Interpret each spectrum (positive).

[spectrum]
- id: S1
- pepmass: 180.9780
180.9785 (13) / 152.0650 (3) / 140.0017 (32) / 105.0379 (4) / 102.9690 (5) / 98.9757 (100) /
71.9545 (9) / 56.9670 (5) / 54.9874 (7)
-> Likely inorganic or metal-containing ion. (p = 0.80). Retention 0.2 min.

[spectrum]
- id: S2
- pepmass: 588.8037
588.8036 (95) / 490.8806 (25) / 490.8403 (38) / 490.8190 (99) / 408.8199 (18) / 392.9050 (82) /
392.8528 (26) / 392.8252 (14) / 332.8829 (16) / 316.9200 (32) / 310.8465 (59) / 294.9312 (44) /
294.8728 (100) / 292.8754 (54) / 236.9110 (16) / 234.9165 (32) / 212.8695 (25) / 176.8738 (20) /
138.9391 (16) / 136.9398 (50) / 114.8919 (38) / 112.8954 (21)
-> Likely inorganic or metal-containing ion. (p = 0.80). Retention 0.5 min.

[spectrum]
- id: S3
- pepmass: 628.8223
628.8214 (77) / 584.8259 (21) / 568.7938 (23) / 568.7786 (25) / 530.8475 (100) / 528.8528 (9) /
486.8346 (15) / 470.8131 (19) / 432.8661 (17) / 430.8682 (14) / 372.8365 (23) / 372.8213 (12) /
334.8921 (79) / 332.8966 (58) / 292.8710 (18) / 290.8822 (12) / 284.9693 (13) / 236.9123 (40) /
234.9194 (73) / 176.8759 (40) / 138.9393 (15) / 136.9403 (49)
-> Likely inorganic or metal-containing ion. (p = 0.80). Retention 0.5 min.

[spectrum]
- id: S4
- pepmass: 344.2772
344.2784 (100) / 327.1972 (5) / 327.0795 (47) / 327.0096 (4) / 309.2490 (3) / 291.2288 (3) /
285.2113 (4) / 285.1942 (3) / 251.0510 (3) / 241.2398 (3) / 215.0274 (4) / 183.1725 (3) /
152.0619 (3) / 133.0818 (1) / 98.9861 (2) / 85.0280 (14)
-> Ion formula probably C19H38NO4+. Retention 0.7 min.

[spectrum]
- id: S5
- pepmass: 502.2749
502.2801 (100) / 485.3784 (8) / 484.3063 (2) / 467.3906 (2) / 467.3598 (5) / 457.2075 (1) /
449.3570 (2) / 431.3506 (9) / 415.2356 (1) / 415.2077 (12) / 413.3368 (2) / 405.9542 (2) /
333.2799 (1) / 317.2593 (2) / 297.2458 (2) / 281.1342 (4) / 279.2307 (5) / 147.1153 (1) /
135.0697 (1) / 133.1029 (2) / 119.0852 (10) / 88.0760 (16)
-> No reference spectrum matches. Formula: undetermined. Fragments with one fitting formula: 119.0852 C9H11+, 88.0760 C4H10NO+. Retention 0.7 min.

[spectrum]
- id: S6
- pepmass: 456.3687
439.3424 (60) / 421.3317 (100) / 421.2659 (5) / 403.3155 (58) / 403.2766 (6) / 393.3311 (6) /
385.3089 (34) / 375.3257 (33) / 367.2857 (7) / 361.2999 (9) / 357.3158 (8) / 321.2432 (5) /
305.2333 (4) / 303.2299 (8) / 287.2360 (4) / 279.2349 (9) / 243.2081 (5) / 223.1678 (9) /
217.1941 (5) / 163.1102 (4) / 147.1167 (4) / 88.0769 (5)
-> Ion C26H50NO5+, likely [M+NH4]+ of C26H46O5; structure open. (p = 0.84). Retention 0.9 min.
Peak assignments: m/z 439.3424 C26H47O5+ (loss of NH3); m/z 421.3317 C26H45O4+ (loss of H2O + NH3); m/z 385.3089 C26H41O2+ (loss of H9NO3); m/z 375.3257 C25H43O2+ (loss of CH7NO3); m/z 367.2857 C22H39O4+ (loss of C4H11NO); m/z 357.3158 C25H41O+ (loss of CH9NO4); m/z 305.2333 C16H33O5+ (loss of C10H17N); m/z 217.1941 C16H25+

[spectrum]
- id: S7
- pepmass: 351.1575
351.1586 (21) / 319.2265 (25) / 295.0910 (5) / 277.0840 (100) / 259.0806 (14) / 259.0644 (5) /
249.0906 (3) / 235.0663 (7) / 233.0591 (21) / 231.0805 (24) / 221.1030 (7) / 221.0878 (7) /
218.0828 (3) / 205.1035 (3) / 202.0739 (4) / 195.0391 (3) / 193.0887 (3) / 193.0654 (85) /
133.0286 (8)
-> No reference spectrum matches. Formula candidates: C14H27N2O6S+ (78% of fragment height). Retention 1.1 min.

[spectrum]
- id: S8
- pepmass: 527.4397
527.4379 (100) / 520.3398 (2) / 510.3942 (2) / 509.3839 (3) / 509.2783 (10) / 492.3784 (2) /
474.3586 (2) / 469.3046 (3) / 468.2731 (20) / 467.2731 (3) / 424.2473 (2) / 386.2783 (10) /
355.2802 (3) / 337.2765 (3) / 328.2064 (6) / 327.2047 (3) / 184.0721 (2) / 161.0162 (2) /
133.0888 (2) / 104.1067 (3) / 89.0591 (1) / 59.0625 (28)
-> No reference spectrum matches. Formula: undetermined. Fragments with one fitting formula: 104.1067 C5H14NO+, 89.0591 C4H9O2+. Retention 1.5 min.

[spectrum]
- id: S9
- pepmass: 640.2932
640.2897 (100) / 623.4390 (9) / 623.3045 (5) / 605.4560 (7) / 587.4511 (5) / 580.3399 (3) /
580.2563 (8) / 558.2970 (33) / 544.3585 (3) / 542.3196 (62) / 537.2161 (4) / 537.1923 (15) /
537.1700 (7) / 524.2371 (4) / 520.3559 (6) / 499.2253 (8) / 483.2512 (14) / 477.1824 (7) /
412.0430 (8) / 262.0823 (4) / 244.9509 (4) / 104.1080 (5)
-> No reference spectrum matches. Formula: undetermined. Losses from the precursor: H3PO4 to 542.3196. Fragments with one fitting formula: 104.1080 C5H14NO+. Retention 1.5 min.

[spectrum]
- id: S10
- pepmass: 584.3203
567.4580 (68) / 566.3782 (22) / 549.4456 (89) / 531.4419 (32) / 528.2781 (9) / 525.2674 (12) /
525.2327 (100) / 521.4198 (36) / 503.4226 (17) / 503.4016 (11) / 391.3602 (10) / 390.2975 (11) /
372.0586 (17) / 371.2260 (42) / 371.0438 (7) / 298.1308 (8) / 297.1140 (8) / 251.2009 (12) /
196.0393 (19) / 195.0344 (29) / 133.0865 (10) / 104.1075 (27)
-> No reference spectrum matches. Formula: undetermined. Fragments with one fitting formula: 133.0865 C6H13O3+, 104.1075 C5H14NO+. Retention 1.6 min.

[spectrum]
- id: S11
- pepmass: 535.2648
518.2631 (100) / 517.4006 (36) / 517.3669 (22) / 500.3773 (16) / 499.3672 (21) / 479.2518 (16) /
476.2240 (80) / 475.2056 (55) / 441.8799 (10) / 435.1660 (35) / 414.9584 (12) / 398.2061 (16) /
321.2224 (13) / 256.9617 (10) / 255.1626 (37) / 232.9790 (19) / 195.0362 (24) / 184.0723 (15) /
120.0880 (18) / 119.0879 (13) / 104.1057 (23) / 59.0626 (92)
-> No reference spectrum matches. Formula: undetermined. Retention 1.9 min.

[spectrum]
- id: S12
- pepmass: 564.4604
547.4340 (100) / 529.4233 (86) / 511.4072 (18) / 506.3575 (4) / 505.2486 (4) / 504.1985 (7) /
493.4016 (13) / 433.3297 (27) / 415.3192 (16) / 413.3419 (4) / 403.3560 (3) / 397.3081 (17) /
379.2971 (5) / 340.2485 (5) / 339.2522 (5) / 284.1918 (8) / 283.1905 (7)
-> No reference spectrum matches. Formula: undetermined. Losses from the precursor: NH3 to 547.4340, H2O + NH3 to 529.4233. Retention 2.3 min.

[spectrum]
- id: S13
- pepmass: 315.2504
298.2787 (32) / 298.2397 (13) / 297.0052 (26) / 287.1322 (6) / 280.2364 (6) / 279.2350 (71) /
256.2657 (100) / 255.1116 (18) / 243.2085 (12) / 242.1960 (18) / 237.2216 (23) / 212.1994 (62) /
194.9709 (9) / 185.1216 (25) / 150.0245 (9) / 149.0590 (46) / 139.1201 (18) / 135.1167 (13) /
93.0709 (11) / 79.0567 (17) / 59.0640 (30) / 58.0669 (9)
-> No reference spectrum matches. Formula: undetermined. Fragments with one fitting formula: 93.0709 C7H9+. Retention 2.5 min.

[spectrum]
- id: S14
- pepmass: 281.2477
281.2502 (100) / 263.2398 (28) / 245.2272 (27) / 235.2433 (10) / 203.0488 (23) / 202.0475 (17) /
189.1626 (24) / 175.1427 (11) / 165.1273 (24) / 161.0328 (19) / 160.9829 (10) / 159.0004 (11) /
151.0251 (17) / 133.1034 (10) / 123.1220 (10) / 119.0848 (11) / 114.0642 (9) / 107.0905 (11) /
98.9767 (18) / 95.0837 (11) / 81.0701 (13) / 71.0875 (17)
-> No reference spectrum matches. Formula: undetermined. Losses from the precursor: 2 H2O to 245.2272, CH2O2 to 235.2433. Fragments with one fitting formula: 81.0701 C6H9+. Retention 2.9 min.

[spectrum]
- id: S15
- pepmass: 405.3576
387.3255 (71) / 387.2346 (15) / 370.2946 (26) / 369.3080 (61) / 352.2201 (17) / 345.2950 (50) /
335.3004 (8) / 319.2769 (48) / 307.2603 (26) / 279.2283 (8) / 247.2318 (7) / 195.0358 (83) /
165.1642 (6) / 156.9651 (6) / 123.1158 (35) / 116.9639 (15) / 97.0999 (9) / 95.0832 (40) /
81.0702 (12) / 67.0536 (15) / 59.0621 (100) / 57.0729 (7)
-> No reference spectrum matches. Formula: undetermined. Fragments with one fitting formula: 165.1642 C12H21+, 81.0702 C6H9+, 67.0536 C5H7+. Retention 2.9 min.

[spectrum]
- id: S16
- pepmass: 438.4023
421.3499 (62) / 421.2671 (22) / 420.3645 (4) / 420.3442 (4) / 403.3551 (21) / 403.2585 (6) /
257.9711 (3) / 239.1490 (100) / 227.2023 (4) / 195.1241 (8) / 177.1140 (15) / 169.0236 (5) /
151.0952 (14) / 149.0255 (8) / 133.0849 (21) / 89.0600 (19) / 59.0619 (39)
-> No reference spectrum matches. Formula: undetermined. Fragments with one fitting formula: 169.0236 C6H5N2O4+, 89.0600 C4H9O2+. Retention 2.9 min.

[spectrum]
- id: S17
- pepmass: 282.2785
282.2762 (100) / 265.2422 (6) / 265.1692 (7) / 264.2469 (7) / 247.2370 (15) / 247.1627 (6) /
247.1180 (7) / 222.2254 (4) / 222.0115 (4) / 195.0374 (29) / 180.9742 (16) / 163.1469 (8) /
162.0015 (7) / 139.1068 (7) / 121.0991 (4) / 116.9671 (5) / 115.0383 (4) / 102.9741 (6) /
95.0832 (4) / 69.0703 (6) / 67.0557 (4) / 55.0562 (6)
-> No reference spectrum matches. Formula: undetermined. Fragments with one fitting formula: 69.0703 C5H9+. Retention 3.0 min.

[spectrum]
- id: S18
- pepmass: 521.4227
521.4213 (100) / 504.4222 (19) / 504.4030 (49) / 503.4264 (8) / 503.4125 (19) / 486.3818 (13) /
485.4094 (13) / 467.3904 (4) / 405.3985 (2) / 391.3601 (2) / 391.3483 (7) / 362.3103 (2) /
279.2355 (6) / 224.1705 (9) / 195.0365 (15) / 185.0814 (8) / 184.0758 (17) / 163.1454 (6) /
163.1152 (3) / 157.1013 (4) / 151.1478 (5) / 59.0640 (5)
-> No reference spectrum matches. Formula: undetermined. Losses from the precursor: H2O to 503.4125. Fragments with one fitting formula: 157.1013 C12H13+, 151.1478 C11H19+. Retention 3.1 min.

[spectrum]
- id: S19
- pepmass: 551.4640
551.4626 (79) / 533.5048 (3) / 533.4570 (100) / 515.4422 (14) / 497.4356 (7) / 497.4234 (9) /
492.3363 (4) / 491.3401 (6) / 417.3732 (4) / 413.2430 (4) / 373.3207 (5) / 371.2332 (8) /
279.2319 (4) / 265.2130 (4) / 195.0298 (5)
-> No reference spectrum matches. Formula candidates: C34H63O5+ (50% of fragment height); C32H64NaO5+ (61% of fragment height). If right, neutral C34H62O5, [M+H]+. Under C34H63O5+: assigned ions: 533.4570 C34H61O4+, 497.4356 C34H57O2+, 497.4234 C30H57O5+, 279.2319 C18H31O2+. Losses from the precursor: H2O to 533.4570. Retention 3.1 min.

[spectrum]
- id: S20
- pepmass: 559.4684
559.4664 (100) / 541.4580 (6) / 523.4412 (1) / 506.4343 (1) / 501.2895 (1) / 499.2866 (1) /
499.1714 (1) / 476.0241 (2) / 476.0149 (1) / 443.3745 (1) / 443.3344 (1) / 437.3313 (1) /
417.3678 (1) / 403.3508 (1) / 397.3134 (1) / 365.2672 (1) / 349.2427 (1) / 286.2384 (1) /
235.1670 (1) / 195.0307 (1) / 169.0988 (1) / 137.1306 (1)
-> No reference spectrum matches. Formula candidates: C31H63N2O6+ (39% of fragment height). Losses from the precursor: H2O to 541.4580. Retention 3.2 min.

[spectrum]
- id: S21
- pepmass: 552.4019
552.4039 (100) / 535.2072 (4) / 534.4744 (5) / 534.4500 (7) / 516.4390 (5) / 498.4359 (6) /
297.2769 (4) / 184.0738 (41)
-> Tentatively the lipid PC O-20:0 (C28H58NO7P, [M+H]+). (p = 0.59). Retention 3.3 min.
Peak assignments: m/z 552.4039 C28H59NO7P+ (precursor); m/z 184.0738 C5H15NO4P+

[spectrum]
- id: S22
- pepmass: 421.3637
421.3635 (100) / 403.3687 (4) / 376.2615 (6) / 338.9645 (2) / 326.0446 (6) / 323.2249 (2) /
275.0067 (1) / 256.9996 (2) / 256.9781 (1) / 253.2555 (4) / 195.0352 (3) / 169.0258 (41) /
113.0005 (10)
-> Ion formula C25H50NaO3+; adduct and structure open. This ion alone may not settle the call. Retention 3.4 min.

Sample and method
Source: Homo sapiens
Method: positive mode QTOF
Material: fasted plasma
Clinical group: bipolar disorder (type I)
Project: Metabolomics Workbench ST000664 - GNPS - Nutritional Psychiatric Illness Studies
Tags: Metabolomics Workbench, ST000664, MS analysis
